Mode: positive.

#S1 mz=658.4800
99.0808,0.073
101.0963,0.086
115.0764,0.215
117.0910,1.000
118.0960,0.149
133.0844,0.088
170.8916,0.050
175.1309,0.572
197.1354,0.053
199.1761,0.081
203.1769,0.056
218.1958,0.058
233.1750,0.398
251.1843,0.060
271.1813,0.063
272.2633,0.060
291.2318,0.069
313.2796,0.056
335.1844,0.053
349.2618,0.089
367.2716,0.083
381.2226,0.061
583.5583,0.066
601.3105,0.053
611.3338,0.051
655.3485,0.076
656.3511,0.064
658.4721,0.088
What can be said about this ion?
By mass alone: 117.0910 C6H13O2+, 101.0963 C6H13O+, 99.0808 C6H11O+. No formula scored well. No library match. Retention 5.3 min.

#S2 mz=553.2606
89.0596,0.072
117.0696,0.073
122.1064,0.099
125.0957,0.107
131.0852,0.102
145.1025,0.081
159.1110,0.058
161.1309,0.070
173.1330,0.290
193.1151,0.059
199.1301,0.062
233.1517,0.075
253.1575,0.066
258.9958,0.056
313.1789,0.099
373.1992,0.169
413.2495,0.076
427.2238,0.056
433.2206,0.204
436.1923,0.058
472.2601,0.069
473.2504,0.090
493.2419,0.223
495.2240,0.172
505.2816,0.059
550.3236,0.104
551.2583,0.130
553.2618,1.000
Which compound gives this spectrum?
Fragments: 373.1992 C20H30NaO5+, 173.1330 C13H17+. Ion formula probably C26H42NaO11+. Estimated probability 0.60. Retention 5.2 min.

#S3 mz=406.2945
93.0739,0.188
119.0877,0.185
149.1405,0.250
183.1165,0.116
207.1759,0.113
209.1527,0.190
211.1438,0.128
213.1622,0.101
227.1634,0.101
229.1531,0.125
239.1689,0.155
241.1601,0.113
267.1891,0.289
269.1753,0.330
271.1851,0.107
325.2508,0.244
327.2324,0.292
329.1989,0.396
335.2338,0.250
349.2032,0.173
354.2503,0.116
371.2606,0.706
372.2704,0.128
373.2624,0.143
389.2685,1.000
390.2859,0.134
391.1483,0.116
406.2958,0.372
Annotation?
Mass differences fit NH3 to 389.2685. Fragments: 389.2685 C24H37O4+, 327.2324 C22H31O2+, 325.2508 C23H33O+, 269.1753 C15H25O4+, 209.1527 C13H21O2+, 183.1165 C14H15+. Ion C24H40NO4+, likely [M+NH4]+ of C24H36O4; structure open. Retention 5.2 min.

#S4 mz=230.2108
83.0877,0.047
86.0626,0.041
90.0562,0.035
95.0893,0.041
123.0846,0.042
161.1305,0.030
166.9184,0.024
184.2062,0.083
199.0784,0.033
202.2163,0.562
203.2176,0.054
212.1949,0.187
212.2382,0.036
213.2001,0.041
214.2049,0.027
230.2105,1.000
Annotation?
Mass differences fit CO to 202.2163, CH2O2 to 184.2062. Ion C13H28NO2+, likely [M+H]+ of C13H27NO2; structure open. A better scan would help confirm this. Estimated probability 0.86. Retention 5.3 min.

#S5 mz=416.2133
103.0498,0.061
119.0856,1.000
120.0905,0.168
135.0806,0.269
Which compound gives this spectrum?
By mass alone: 135.0806 C9H11O+, 119.0856 C9H11+, 103.0498 C3H7N2O2+. No formula scored well. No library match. Retention 5.3 min.

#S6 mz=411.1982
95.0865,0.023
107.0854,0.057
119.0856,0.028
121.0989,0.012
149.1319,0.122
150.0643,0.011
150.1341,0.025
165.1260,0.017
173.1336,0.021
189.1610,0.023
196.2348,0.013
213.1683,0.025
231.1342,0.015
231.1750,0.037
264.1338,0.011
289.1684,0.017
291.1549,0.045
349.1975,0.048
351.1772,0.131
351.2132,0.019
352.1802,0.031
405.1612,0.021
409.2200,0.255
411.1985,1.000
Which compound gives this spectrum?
Mass differences fit C2H4O2 to 351.1772. Assigned ions: 351.1772 C17H28NaO6+, 149.1319 C11H17+. Ion C19H32NaO8+, likely [M+Na]+ of C19H32O8; structure open. Class: Carboxylic acids and derivatives. Estimated probability 0.93. Retention 5.3 min.

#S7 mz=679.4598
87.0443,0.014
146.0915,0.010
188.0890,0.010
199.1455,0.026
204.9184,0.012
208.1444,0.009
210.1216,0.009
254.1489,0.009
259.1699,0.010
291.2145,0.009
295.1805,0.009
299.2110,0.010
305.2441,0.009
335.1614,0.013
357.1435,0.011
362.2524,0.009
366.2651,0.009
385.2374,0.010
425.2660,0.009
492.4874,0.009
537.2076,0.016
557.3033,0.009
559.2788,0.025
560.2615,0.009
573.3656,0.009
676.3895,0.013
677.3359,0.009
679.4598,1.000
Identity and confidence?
Ion formula probably C33H68NaO12+. Another ion of the same compound would help confirm this. Retention 5.4 min.

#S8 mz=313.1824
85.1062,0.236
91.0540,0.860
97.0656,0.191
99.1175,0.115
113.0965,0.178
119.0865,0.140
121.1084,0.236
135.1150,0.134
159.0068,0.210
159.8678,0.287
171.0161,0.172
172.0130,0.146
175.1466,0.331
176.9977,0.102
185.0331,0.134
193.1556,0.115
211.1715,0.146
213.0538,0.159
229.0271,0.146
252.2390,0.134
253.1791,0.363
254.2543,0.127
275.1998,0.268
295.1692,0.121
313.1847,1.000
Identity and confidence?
Ion formula probably C17H29O3S+. A better scan would help confirm this. Retention 5.3 min.

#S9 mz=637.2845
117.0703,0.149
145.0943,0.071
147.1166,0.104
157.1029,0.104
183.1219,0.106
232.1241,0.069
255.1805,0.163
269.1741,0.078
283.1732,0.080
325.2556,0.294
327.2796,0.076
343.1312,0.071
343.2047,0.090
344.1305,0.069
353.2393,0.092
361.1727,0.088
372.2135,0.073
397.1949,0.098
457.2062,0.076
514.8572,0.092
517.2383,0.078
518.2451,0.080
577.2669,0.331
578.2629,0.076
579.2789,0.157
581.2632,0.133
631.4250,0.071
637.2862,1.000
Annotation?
Ion formula probably C30H46NaO13+. A better scan would help confirm this. Retention 5.3 min.

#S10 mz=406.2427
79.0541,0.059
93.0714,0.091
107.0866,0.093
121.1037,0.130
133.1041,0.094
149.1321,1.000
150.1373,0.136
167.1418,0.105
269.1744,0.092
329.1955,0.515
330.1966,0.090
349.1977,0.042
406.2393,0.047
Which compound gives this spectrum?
Ion formula probably C19H36NO8+. A better scan would help confirm this. Estimated probability 0.83. Retention 5.3 min.

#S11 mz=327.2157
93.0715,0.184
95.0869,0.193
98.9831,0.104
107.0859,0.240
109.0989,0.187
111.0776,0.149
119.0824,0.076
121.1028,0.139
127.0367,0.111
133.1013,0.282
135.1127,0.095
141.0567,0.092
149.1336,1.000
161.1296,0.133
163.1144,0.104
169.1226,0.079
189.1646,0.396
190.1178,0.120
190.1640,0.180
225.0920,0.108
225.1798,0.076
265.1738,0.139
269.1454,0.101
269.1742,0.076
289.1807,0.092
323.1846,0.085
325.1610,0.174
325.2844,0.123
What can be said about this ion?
Fragments: 189.1646 C14H21+, 169.1226 C10H17O2+, 107.0859 C8H11+. Ion formula probably C18H31O5+. Retention 5.3 min.

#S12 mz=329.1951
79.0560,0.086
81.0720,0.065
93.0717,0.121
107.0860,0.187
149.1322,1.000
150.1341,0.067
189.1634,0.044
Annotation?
Mass differences fit C6H12O6 to 149.1322. Ion C17H29O6+, likely [M+H]+ of C17H28O6; structure open. A better scan would help confirm this. Estimated probability 0.86. Retention 5.3 min.

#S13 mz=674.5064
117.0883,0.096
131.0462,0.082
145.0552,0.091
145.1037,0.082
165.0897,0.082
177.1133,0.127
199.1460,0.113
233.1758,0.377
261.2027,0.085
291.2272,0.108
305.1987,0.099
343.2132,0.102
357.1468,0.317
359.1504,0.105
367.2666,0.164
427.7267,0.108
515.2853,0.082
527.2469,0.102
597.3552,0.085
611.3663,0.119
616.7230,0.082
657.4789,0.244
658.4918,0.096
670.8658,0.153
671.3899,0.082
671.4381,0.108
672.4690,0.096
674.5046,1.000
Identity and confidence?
Mass differences fit NH3 to 657.4789. Ion formula probably C33H72NO12+. A better scan would help confirm this. Retention 5.4 min.

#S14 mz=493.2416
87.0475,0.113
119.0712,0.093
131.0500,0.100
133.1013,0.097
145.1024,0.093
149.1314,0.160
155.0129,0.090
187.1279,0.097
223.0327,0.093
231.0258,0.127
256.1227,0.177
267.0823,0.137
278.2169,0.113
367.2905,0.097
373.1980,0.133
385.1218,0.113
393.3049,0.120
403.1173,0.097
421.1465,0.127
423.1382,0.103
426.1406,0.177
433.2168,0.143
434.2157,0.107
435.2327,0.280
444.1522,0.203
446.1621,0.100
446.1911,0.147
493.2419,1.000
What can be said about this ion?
Ion formula probably C24H38NaO9+. A better scan would help confirm this. Retention 5.3 min.

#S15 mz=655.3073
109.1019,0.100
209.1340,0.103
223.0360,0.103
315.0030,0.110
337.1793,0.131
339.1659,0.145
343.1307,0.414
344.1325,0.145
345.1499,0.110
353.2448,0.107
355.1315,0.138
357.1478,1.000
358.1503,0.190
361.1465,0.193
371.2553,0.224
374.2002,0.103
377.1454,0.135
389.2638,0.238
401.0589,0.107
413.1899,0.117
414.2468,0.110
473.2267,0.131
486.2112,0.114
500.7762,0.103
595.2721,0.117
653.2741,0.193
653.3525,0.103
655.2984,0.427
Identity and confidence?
By mass alone: 109.1019 C8H13+. No formula scored well. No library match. Retention 5.2 min.

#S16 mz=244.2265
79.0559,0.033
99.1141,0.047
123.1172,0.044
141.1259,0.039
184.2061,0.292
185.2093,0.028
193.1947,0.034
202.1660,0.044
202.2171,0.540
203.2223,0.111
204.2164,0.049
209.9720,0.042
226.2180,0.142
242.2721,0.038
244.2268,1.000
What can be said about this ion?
Mass differences fit C2H4O2 to 184.2061. Likely N-lauroylethanolamine, CCCCCCCCCCCC(=O)NCCO or a close isomer (C14H29NO2, [M+H]+). A better scan would help confirm this. Estimated probability 0.78. Retention 5.3 min.
Structure candidates for C14H29NO2 [M+H]+, most likely first: N-lauroylethanolamine, CCCCCCCCCCCC(=O)NCCO, p=78%; something else, p=22%

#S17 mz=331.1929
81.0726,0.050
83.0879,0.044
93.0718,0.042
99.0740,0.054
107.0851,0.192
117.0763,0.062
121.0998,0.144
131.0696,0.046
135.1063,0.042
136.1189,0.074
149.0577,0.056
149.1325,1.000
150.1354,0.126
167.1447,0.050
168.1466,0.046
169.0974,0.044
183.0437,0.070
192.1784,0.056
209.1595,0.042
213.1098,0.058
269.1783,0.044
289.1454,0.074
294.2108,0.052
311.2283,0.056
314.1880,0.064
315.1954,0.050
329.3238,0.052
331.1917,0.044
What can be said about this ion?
Assigned ions: 289.1454 C14H25O4S+, 149.1325 C11H17+, 107.0851 C8H11+. Ion formula probably C17H31O4S+. Estimated probability 0.59. Retention 5.3 min.

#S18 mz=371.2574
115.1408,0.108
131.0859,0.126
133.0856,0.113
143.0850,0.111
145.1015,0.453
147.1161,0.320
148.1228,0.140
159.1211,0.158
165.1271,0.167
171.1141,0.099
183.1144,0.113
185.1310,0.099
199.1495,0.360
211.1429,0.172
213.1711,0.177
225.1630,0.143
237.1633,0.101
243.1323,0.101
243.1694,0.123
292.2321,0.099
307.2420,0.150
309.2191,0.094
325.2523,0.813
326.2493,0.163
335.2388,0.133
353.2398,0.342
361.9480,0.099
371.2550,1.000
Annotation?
Mass differences fit CH2O2 to 325.2523, CH2O2 + H2O to 307.2420. Fragment formulas: 325.2523 C23H33O+, 145.1015 C11H13+. The ion is C24H35O3+. Retention 5.2 min.

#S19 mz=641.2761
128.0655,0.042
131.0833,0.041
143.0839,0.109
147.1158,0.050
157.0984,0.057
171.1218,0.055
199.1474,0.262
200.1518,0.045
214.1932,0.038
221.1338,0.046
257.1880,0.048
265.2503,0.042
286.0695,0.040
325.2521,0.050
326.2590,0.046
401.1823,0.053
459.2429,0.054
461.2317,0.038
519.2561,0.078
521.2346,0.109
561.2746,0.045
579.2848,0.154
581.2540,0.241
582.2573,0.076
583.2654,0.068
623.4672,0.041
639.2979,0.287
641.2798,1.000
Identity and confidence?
Mass differences fit C2H4O2 to 581.2540. Ion formula probably C29H46NaO14+. A better scan would help confirm this. Estimated probability 0.67. Retention 5.3 min.

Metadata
Organism: Homo sapiens
MS platform: maXis impact HD
Extract: 90% ethanol-water
Material: stool (fecal swab)
Method: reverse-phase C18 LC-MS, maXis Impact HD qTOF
Data set: American Gut Phase 1 - Metabolomics
